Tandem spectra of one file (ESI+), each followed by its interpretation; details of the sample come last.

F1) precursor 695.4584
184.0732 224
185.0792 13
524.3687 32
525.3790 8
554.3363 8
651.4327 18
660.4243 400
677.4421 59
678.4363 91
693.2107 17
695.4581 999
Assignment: Losses from the precursor: NH3 to 678.4363, H2O + NH3 to 660.4243. RT 141 s.

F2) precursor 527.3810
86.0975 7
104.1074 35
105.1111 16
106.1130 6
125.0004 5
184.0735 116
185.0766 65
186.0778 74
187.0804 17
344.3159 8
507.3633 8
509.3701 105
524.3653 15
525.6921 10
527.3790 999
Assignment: Losses from the precursor: H2O to 509.3701. Small ions: 104.1074 C5H14NO+, 86.0975 C5H12N+. Possible markers: 104.1074 (choline). Tentative formulas, best first: C25H56N2O7P+, score 0.35. RT 142 s.

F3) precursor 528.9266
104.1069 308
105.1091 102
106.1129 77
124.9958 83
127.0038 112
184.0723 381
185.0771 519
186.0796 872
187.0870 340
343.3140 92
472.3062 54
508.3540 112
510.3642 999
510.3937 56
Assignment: Small ions: 127.0038 C5H3O4+, 104.1069 C5H14NO+. Possible markers: 104.1069 (choline). RT 145 s.

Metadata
Source: Rattus norvegicus
Study design: Plasma metabolomics of high and low capacity running rats fed ad libitum or calorie restricted (40%) for one year. Animals were sampled fed or fasted. The aim is to link caloric restriction effects to intrinsic oxidative capacity.
Sample metadata: time: 52 weeks of diet; genotype: low capacity runner; material: plasma; method: reversed phase LC-QTOF; treatment: ad libitum feeding; feeding state: Fed
Data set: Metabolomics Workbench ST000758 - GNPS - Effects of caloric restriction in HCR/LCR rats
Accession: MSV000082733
